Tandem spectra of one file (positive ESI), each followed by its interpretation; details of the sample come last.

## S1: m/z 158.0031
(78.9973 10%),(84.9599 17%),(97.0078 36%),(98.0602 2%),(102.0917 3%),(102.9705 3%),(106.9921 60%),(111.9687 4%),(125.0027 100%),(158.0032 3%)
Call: Likely calcium adduct ion: CaC6H4N3+. tR 49 s.

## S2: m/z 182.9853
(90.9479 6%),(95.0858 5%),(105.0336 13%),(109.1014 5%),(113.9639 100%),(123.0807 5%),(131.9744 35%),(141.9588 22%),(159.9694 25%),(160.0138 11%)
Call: Likely iron adduct ion: FeC5H7N2O2+. This scan alone may not settle the call. tR 51 s.

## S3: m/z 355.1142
(285.0096 8%),(291.0977 13%) C14H15N2O5+ (loss of CH2O2 + H2O),(293.1150 8%),(309.1077 13%) C14H17N2O6+ (loss of CH2O2),(319.0919 22%) C15H15N2O6+ (loss of 2 H2O),(337.0627 9%),(337.1025 63%) C15H17N2O7+ (loss of H2O),(337.1425 9%),(338.0885 12%) C15H16NO8+ (loss of NH3),(355.1151 100%) C15H19N2O8+ (precursor)
Call: C15H19N2O8+; most likely C15H18N2O8 as [M+H]+. No structure assigned. This scan alone may not settle the call. tR 54 s.

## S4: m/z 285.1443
(197.0923 11%) C9H13N2O3+ (loss of C4H8O2),(224.1159 5%) C11H16N2O3+•,(225.1238 6%) C11H17N2O3+ (loss of C2H4O2),(226.1315 4%) C11H18N2O3+•,(239.1028 10%) C11H15N2O4+ (loss of C2H6O),(239.1392 6%) C12H19N2O3+ (loss of CH2O2),(252.1106 10%) C12H16N2O4+•,(253.1181 2%) C12H17N2O4+ (loss of CH4O),(270.1211 15%) C12H18N2O5+•,(285.1444 100%) C13H21N2O5+ (precursor)
Call: Likely Palythene, CC=CNC1=C(OC)C(=NCC(=O)O)CC(O)(CO)C1 (C13H20N2O5, [M+H]+). tR 55 s.
Ranked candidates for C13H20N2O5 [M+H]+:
- Palythene, CC=CNC1=C(OC)C(=NCC(=O)O)CC(O)(CO)C1 (0.76)
- not listed (0.24)

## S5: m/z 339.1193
(275.1013 8%) C11H17NO7+•,(277.1189 6%) C14H17N2O4+ (loss of CH2O3),(279.0990 5%) C13H15N2O5+ (loss of C2H4O2),(293.0801 5%),(293.1138 15%) C14H17N2O5+ (loss of CH2O2),(321.0714 11%),(321.1081 36%) C15H17N2O6+ (loss of H2O),(321.1447 6%),(322.0925 6%) C15H16NO7+ (loss of NH3),(339.1199 100%) C15H19N2O7+ (precursor)
Call: C15H19N2O7+; most likely C15H18N2O7 as [M+H]+. No structure assigned. tR 55 s.

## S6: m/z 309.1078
(85.0287 6%) C4H5O2+,(87.0443 6%) C4H7O2+,(126.0552 4%) C6H8NO2+,(263.1022 10%) C13H15N2O4+ (loss of CH2O2),(265.1187 5%) C13H17N2O4+ (loss of CO2),(273.0875 5%) C14H13N2O4+ (loss of 2 H2O),(291.0977 36%) C14H15N2O5+ (loss of H2O),(291.1339 11%),(292.0819 5%) C14H14NO6+ (loss of NH3),(309.1085 100%) C14H17N2O6+ (precursor)
Call: C14H17N2O6+; most likely C14H16N2O6 as [M+H]+. No structure assigned. tR 56 s.

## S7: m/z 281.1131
(87.0078 9%) C3H3O3+,(126.0551 13%) C6H8NO2+,(127.0391 26%) C6H7O3+,(138.0549 7%) C7H8NO2+,(203.0552 46%),(204.0865 17%) C8H14NO5+ (loss of C5H3N),(245.1284 13%),(263.1028 18%) C13H15N2O4+ (loss of H2O),(263.1388 16%),(281.1139 100%) C13H17N2O5+ (precursor)
Call: Best ion formula, uncertain: C13H17N2O5+. This ion alone may not settle the call. tR 57 s.

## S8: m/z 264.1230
(84.0446 2%) C4H6NO+,(97.0286 2%) C5H5O2+,(110.0602 2%) C6H8NO+,(126.0551 3%) C6H8NO2+,(214.1078 2%) C10H16NO4+ (loss of C4H2),(218.1188 3%) C13H16NO2+ (loss of CH2O2),(232.1184 6%),(246.1121 5%) C14H16NO3+ (loss of H2O),(247.1096 2%),(264.1237 100%) C14H18NO4+ (precursor)
Call: The ion is C14H18NO4+. tR 57 s.

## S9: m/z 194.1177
(85.0284 2%) C4H5O2+,(99.0441 1%),(107.0492 2%) C7H7O+ (loss of C4H9NO),(127.0391 2%),(135.0442 33%) C8H7O2+ (loss of C3H9N),(148.0757 2%) C9H10NO+ (loss of C2H6O),(170.9735 2%),(176.0694 2%),(176.1065 4%) C11H14NO+ (loss of H2O),(194.1179 100%) C11H16NO2+ (precursor)
Call: C11H16NO2+; most likely C11H15NO2 as [M+H]+. No structure assigned. tR 59 s.
Ranked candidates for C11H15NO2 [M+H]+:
- 2-phenyl-2-(propylamino)acetic acid, CCCNC(C(=O)O)c1ccccc1 (0.14)
- 2-phenyl-2-(trimethylazaniumyl)acetate, C[N+](C)(C)C(C(=O)[O-])c1ccccc1 (0.07)
- not listed (0.79)

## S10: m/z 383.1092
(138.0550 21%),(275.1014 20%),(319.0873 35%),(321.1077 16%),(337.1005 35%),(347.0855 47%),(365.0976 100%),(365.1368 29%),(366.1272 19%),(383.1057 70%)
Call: By mass alone: 138.0550 C7H8NO2+. tR 59 s.

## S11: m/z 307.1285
(85.0287 3%) C4H5O2+,(110.0602 4%) C6H8NO+,(257.1133 3%) C11H17N2O5+ (loss of C4H2),(261.1229 3%) C14H17N2O3+ (loss of CH2O2),(263.1389 4%) C14H19N2O3+ (loss of CO2),(271.1082 2%) C15H15N2O3+ (loss of 2 H2O),(289.0823 5%),(289.1180 16%) C15H17N2O4+ (loss of H2O),(290.1033 3%) C15H16NO5+ (loss of NH3),(307.1297 100%) C15H19N2O5+ (precursor)
Call: Best ion formula, uncertain: C15H19N2O5+. tR 60 s.

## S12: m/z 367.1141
(259.1080 10%) C14H15N2O3+,(303.0953 19%) C12H17NO8+•,(305.1122 10%),(321.1075 34%) C15H17N2O6+ (loss of CH2O2),(331.0911 21%),(331.1269 9%),(349.1035 69%) C16H17N2O7+ (loss of H2O),(349.1404 27%),(350.1337 11%),(367.1134 100%) C16H19N2O8+ (precursor)
Call: Best ion formula, uncertain: C16H19N2O8+. This scan alone may not settle the call. tR 64 s.

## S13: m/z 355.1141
(291.0942 30%) C11H17NO8+•,(292.0821 14%) C14H14NO6+ (loss of CH5NO2),(293.1129 15%) C14H17N2O5+ (loss of CH2O3),(309.1059 31%),(319.0913 34%),(319.1292 13%),(337.1025 91%) C15H17N2O7+ (loss of H2O),(337.1395 17%),(338.0889 21%) C15H16NO8+ (loss of NH3),(355.1131 100%) C15H19N2O8+ (precursor)
Call: C15H19N2O8+; most likely C15H18N2O8 as [M+H]+. No structure assigned. tR 66 s.

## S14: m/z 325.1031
(261.0902 15%),(263.1032 16%) C13H15N2O4+ (loss of CH2O3),(279.0969 30%) C13H15N2O5+ (loss of CH2O2),(289.0805 16%),(289.1162 13%),(307.0919 61%) C14H15N2O6+ (loss of H2O),(307.1286 50%),(307.1664 13%),(308.1174 12%),(325.1027 100%) C14H17N2O7+ (precursor)
Call: C14H17N2O7+; most likely C14H16N2O7 as [M+H]+. No structure assigned. tR 66 s.

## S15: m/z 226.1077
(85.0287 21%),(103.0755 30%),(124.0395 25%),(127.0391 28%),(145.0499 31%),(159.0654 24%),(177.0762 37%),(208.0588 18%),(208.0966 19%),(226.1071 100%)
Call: Precursor loses H2O to 208.0966. By mass alone: 145.0499 C6H9O4+, 127.0391 C6H7O3+, 124.0395 C6H6NO2+, 103.0755 C5H11O2+, 85.0287 C4H5O2+. tR 67 s.

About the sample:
Source given for the study: environmental samples
MS platform: Q-Exactive
Preparation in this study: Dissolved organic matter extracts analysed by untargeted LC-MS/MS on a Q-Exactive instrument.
Sample: material: seawater dissolved organic matter extract; method: Q-Exactive LC-MS/MS
Data set: DOM Scripps Pier - 02162016
MassIVE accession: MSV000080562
